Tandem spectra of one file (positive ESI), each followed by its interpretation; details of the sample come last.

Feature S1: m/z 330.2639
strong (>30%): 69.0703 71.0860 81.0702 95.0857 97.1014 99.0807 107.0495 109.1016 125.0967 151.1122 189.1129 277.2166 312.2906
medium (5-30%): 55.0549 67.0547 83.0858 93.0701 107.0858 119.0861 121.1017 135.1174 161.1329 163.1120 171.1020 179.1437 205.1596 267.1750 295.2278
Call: Ion C18H36NO4+, likely [M+NH4]+ of C18H32O4; structure open. A better scan would help confirm this. Eluted at 4.7 min.
Fragment ions: 55.0549 C4H7+; 67.0547 C5H7+; 69.0703 C5H9+; 71.0860 C5H11+; 81.0702 C6H9+; 83.0858 C6H11+; 93.0701 C7H9+; 95.0857 C7H11+; 97.1014 C7H13+; 99.0807 C6H11O+; 107.0495 C7H7O+; 107.0858 C8H11+; 109.1016 C8H13+; 119.0861 C9H11+; 121.1017 C9H13+; 125.0967 C8H13O+; 135.1174 C10H15+; 151.1122 C10H15O+; 161.1329 C12H17+; 163.1120 C11H15O+; 171.1020 C9H15O3+; 179.1437 C12H19O+; 189.1129 C9H17O4+; 277.2166 C18H29O2+ (2 H2O + NH3 lost); 295.2278 C18H31O3+ (H2O + NH3 lost)

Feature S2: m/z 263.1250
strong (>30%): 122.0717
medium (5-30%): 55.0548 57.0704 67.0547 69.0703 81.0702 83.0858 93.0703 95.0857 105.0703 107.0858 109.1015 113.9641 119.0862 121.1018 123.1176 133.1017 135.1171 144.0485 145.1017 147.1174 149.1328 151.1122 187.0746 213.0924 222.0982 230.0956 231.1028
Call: Small ions: 151.1122 C10H15O+, 149.1328 C11H17+, 147.1174 C11H15+, 135.1171 C10H15+, 133.1017 C10H13+, 123.1176 C9H15+, 122.0717 C6H8N3+, 121.1018 C9H13+, 119.0862 C9H11+, 109.1015 C8H13+, 107.0858 C8H11+, 105.0703 C8H9+, 95.0857 C7H11+, 93.0703 C7H9+, 83.0858 C6H11+, 81.0702 C6H9+, 69.0703 C5H9+, 67.0547 C5H7+, 57.0704 C4H9+, 55.0548 C4H7+. Eluted at 4.8 min.

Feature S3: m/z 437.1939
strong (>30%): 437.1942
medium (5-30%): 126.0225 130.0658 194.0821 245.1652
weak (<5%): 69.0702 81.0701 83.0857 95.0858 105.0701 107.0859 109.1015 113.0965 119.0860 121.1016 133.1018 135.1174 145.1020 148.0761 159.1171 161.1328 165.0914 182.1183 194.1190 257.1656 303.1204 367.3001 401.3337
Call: Ion formula probably C24H30NaO6+. A better scan would help confirm this. Eluted at 4.8 min.
Fragment ions: 69.0702 C5H9+; 81.0701 C6H9+; 83.0857 C6H11+; 95.0858 C7H11+; 105.0701 C8H9+; 107.0859 C8H11+; 109.1015 C8H13+; 113.0965 C7H13O+; 119.0860 C9H11+; 121.1016 C9H13+; 133.1018 C10H13+; 135.1174 C10H15+; 145.1020 C11H13+; 159.1171 C12H15+; 161.1328 C12H17+; 165.0914 C10H13O2+; 303.1204 C15H20NaO5+; 437.1942 C24H30NaO6+ precursor

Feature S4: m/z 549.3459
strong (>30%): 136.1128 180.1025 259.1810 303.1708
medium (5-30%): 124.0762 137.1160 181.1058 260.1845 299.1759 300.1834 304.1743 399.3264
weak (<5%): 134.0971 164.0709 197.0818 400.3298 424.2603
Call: Small ions: 136.1128 C9H14N+, 124.0762 C7H10NO+. Eluted at 4.8 min.

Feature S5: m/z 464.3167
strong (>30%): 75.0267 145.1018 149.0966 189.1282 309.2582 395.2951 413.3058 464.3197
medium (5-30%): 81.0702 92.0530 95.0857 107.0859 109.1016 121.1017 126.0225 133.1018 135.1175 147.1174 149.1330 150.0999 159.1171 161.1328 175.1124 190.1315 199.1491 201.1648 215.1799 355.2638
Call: Small ions: 161.1328 C12H17+, 159.1171 C12H15+, 149.1330 C11H17+, 149.0966 C10H13O+, 147.1174 C11H15+, 145.1018 C11H13+, 135.1175 C10H15+, 133.1018 C10H13+, 121.1017 C9H13+, 109.1016 C8H13+, 107.0859 C8H11+, 95.0857 C7H11+, 81.0702 C6H9+. Eluted at 4.8 min.

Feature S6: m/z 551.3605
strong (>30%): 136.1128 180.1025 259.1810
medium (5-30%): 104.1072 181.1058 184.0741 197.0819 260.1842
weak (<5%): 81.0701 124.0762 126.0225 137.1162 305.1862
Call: Small ions: 136.1128 C9H14N+, 104.1072 C5H14NO+. Tentative formulas, best first: C32H47N4O4+, score 0.10. Eluted at 5.0 min.

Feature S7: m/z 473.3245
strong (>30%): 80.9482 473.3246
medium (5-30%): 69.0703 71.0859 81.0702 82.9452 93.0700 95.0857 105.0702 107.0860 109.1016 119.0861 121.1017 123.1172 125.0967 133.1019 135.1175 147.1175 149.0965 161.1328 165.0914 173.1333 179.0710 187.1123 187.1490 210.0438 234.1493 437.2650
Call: Ion formula probably C29H45O5+. A better scan would help confirm this. Eluted at 5.0 min.
Fragment ions: 69.0703 C5H9+; 71.0859 C5H11+; 81.0702 C6H9+; 93.0700 C7H9+; 95.0857 C7H11+; 105.0702 C8H9+; 107.0860 C8H11+; 109.1016 C8H13+; 119.0861 C9H11+; 121.1017 C9H13+; 123.1172 C9H15+; 125.0967 C8H13O+; 133.1019 C10H13+; 135.1175 C10H15+; 147.1175 C11H15+; 149.0965 C10H13O+; 161.1328 C12H17+; 165.0914 C10H13O2+; 173.1333 C13H17+; 179.0710 C10H11O3+; 187.1123 C13H15O+; 187.1490 C14H19+; 473.3246 C29H45O5+ precursor

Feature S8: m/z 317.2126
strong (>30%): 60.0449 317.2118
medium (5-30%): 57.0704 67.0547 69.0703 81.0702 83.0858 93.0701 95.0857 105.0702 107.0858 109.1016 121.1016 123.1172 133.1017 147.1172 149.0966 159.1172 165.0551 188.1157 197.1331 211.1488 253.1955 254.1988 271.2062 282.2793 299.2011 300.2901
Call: Ion C20H29O3+, likely [M+H]+ of C20H28O3; structure open. Eluted at 5.1 min.
Chance of each structure for C20H28O3 [M+H]+: CC(C)(O)c1ccc2c(c1)CCC1C(C)(C(=O)O)CCCC21C: 0.16; CC(C)c1ccc2c(c1)C(O)CC1C(C)(C(=O)O)CCCC21C: 0.13; hydroxyretinoate, CC(C=CC1=C(C)C(O)CCC1(C)C)=CC=CC(C)=CC(=O)O: 0.08; 12-hydroxy-kaura-9(11),16-dien-18-oic acid, C=C1CC23CCC4C(C)(C(=O)O)CCCC4(C)C2=CC(O)C1C3: 0.08; CC1(C(=O)O)CCCC2(C)C3=CCC4CC3(C=C4CO)CCC12: 0.04; something else: 0.51
Fragment ions: 57.0704 C4H9+; 67.0547 C5H7+; 69.0703 C5H9+; 81.0702 C6H9+; 83.0858 C6H11+; 93.0701 C7H9+; 95.0857 C7H11+; 105.0702 C8H9+; 107.0858 C8H11+; 109.1016 C8H13+; 121.1016 C9H13+; 123.1172 C9H15+; 133.1017 C10H13+; 147.1172 C11H15+; 149.0966 C10H13O+; 159.1172 C12H15+; 165.0551 C9H9O3+; 197.1331 C15H17+; 211.1488 C16H19+; 253.1955 C19H25+ (CH2O2 + H2O lost); 271.2062 C19H27O+ (CH2O2 lost); 299.2011 C20H27O2+ (H2O lost); 317.2118 C20H29O3+ precursor

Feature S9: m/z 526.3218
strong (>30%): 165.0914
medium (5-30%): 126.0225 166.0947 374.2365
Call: Ion C28H48NO6S+, likely [M+H]+ of C28H47NO6S; structure open. Likely class: Prenol lipids. Eluted at 5.1 min.
Chance of each structure for C28H47NO6S [M+H]+: Cc1c(C)c2c(c(C)c1O)CCC(C)(CCCC(C)CCCC(C)CCC(=O)NCCS(=O)(=O)O)O2 (in silico): 0.17; something else: 0.83
Fragment ions: 126.0225 C2H8NO3S+; 165.0914 C10H13O2+; 374.2365 C19H36NO4S+

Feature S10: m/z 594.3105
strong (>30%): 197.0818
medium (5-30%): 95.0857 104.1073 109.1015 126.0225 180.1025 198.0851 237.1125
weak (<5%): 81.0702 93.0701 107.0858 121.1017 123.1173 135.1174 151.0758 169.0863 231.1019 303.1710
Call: Ion formula probably C31H48NO8S+. Eluted at 5.1 min.
Fragment ions: 81.0702 C6H9+; 95.0857 C7H11+; 104.1073 C5H14NO+; 107.0858 C8H11+; 109.1015 C8H13+; 121.1017 C9H13+; 123.1173 C9H15+; 126.0225 C2H8NO3S+; 151.0758 C9H11O2+; 169.0863 C9H13O3+; 180.1025 C10H14NO2+; 197.0818 C10H13O4+; 231.1019 C14H15O3+; 237.1125 C13H17O4+

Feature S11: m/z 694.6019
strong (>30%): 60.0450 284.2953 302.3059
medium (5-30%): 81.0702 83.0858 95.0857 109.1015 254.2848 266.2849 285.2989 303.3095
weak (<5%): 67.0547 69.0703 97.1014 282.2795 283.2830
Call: Small ions: 109.1015 C8H13+, 95.0857 C7H11+, 83.0858 C6H11+, 81.0702 C6H9+, 60.0450 C2H6NO+. Tentative formulas, best first: C42H80NO6+, score 0.19. Eluted at 5.1 min.

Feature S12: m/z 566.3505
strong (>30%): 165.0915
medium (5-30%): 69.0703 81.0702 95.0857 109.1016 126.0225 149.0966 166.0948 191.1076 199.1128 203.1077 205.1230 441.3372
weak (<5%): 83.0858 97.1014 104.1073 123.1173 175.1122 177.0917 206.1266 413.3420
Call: Ion formula probably C31H52NO6S+. A better scan would help confirm this. Eluted at 5.1 min.
Fragment ions: 69.0703 C5H9+; 81.0702 C6H9+; 83.0858 C6H11+; 95.0857 C7H11+; 97.1014 C7H13+; 104.1073 C5H14NO+; 109.1016 C8H13+; 123.1173 C9H15+; 126.0225 C2H8NO3S+; 149.0966 C10H13O+; 165.0915 C10H13O2+; 177.0917 C11H13O2+; 191.1076 C12H15O2+; 199.1128 C14H15O+; 203.1077 C13H15O2+; 205.1230 C13H17O2+; 413.3420 C28H45O2+; 441.3372 C29H45O3+

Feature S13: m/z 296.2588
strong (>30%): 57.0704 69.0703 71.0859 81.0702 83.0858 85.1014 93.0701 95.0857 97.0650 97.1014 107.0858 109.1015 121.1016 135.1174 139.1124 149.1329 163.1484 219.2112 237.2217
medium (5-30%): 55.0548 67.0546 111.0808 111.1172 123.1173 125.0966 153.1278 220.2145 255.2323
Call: Ion formula probably C18H34NO2+. Eluted at 5.2 min.
Fragment ions: 55.0548 C4H7+; 57.0704 C4H9+; 67.0546 C5H7+; 69.0703 C5H9+; 71.0859 C5H11+; 81.0702 C6H9+; 83.0858 C6H11+; 85.1014 C6H13+; 93.0701 C7H9+; 95.0857 C7H11+; 97.0650 C6H9O+; 97.1014 C7H13+; 107.0858 C8H11+; 109.1015 C8H13+; 111.0808 C7H11O+; 111.1172 C8H15+; 121.1016 C9H13+; 123.1173 C9H15+; 125.0966 C8H13O+; 135.1174 C10H15+; 139.1124 C9H15O+; 149.1329 C11H17+; 153.1278 C10H17O+; 163.1484 C12H19+; 219.2112 C16H27+ (C2H7NO2 lost); 237.2217 C16H29O+ (C2H5NO lost); 255.2323 C16H31O2+ (C2H3N lost)

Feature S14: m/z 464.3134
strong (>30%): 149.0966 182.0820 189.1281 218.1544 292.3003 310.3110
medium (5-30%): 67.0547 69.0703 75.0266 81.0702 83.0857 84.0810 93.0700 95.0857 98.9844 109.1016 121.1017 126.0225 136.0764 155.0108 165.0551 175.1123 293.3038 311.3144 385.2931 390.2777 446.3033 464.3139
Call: A weak lead: LPE O-18:2, C23H46NO6P, [M+H]+. Eluted at 5.3 min.
Fragment ions: 67.0547 C5H7+; 69.0703 C5H9+; 81.0702 C6H9+; 83.0857 C6H11+; 84.0810 C5H10N+; 93.0700 C7H9+; 95.0857 C7H11+; 98.9844 H4O4P+; 109.1016 C8H13+; 121.1017 C9H13+; 136.0764 C8H10NO+; 149.0966 C10H13O+; 155.0108 C3H8O5P+; 165.0551 C9H9O3+; 175.1123 C12H15O+; 182.0820 C9H12NO3+; 189.1281 C13H17O+; 218.1544 C14H20NO+; 292.3003 C20H38N+; 310.3110 C20H40NO+; 390.2777 C20H41NO4P+ (C3H6O2 lost); 446.3033 C23H45NO5P+ (H2O lost); 464.3139 C23H47NO6P+ precursor

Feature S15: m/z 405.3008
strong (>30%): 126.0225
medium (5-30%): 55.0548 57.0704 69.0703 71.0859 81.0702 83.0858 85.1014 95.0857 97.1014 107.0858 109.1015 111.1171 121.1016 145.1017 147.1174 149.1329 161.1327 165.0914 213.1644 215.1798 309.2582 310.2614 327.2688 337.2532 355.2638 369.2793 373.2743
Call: Ion formula C25H41O4+; adduct and structure open. Likely class: Steroids and steroid derivatives. Eluted at 5.3 min.
Fragment ions: 55.0548 C4H7+; 57.0704 C4H9+; 69.0703 C5H9+; 71.0859 C5H11+; 81.0702 C6H9+; 83.0858 C6H11+; 85.1014 C6H13+; 95.0857 C7H11+; 97.1014 C7H13+; 107.0858 C8H11+; 109.1015 C8H13+; 111.1171 C8H15+; 121.1016 C9H13+; 145.1017 C11H13+; 147.1174 C11H15+; 149.1329 C11H17+; 161.1327 C12H17+; 165.0914 C10H13O2+; 213.1644 C16H21+; 215.1798 C16H23+; 309.2582 C23H33+ (C2H8O4 lost); 327.2688 C23H35O+ (C2H6O3 lost); 337.2532 C24H33O+ (CH8O3 lost); 355.2638 C24H35O2+ (CH6O2 lost); 369.2793 C25H37O2+ (2 H2O lost); 373.2743 C24H37O3+ (CH4O lost)

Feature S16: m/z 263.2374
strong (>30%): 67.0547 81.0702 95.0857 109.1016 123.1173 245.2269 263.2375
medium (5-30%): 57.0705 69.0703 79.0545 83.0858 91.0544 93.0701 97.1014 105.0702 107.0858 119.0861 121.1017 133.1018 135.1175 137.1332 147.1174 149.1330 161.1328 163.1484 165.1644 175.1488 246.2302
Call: Ion formula C18H31O+; adduct and structure open. Likely class: Fatty Acyls. Eluted at 5.3 min.
Fragment ions: 57.0705 C4H9+; 67.0547 C5H7+; 69.0703 C5H9+; 79.0545 C6H7+; 81.0702 C6H9+; 83.0858 C6H11+; 91.0544 C7H7+; 93.0701 C7H9+; 95.0857 C7H11+; 97.1014 C7H13+; 105.0702 C8H9+; 107.0858 C8H11+; 109.1016 C8H13+; 119.0861 C9H11+; 121.1017 C9H13+; 123.1173 C9H15+; 133.1018 C10H13+; 135.1175 C10H15+; 137.1332 C10H17+; 147.1174 C11H15+; 149.1330 C11H17+; 161.1328 C12H17+; 163.1484 C12H19+; 165.1644 C12H21+ (C6H10O lost); 175.1488 C13H19+ (C5H12O lost); 245.2269 C18H29+ (H2O lost); 263.2375 C18H31O+ precursor

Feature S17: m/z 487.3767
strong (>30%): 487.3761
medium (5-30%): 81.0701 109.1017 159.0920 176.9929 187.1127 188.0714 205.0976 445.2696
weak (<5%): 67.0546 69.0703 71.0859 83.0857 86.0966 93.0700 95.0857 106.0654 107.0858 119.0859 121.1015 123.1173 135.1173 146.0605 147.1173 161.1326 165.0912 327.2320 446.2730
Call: Small ions: 161.1326 C12H17+, 159.0920 C10H11N2+, 147.1173 C11H15+, 135.1173 C10H15+, 123.1173 C9H15+, 121.1015 C9H13+, 119.0859 C9H11+, 109.1017 C8H13+, 107.0858 C8H11+, 106.0654 C7H8N+, 95.0857 C7H11+, 93.0700 C7H9+, 86.0966 C5H12N+, 83.0857 C6H11+, 81.0701 C6H9+, 71.0859 C5H11+, 69.0703 C5H9+, 67.0546 C5H7+. Often a marker: 159.0920 (tryptophan immonium), 86.0966 (leucine or isoleucine immonium); isomers are possible. Eluted at 5.4 min.

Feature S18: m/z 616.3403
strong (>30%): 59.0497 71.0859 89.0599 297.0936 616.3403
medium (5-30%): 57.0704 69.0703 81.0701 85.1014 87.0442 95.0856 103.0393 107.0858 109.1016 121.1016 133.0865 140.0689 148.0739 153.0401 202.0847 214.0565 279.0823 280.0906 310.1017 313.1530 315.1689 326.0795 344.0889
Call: Small ions: 133.0865 C6H13O3+, 121.1016 C9H13+, 109.1016 C8H13+, 107.0858 C8H11+, 103.0393 C4H7O3+, 95.0856 C7H11+, 89.0599 C4H9O2+, 87.0442 C4H7O2+, 85.1014 C6H13+, 81.0701 C6H9+, 71.0859 C5H11+, 69.0703 C5H9+, 59.0497 C3H7O+, 57.0704 C4H9+. Often a marker: 133.0865 (polyethylene glycol unit), 89.0599 (polyethylene glycol unit); isomers are possible. Eluted at 5.5 min.

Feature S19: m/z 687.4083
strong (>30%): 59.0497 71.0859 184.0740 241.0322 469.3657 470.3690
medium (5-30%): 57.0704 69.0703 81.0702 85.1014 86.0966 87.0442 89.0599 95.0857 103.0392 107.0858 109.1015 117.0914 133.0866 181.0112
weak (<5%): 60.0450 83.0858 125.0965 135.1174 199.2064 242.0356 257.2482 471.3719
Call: Small ions: 133.0866 C6H13O3+, 117.0914 C6H13O2+, 109.1015 C8H13+, 107.0858 C8H11+, 103.0392 C4H7O3+, 95.0857 C7H11+, 89.0599 C4H9O2+, 87.0442 C4H7O2+, 86.0966 C5H12N+, 85.1014 C6H13+, 81.0702 C6H9+, 71.0859 C5H11+, 69.0703 C5H9+, 59.0497 C3H7O+, 57.0704 C4H9+. Eluted at 5.6 min.

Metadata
Organism: Mus musculus
Acquired on: Q-Exactive
Run details: material: feces
Dataset: assorted dataset
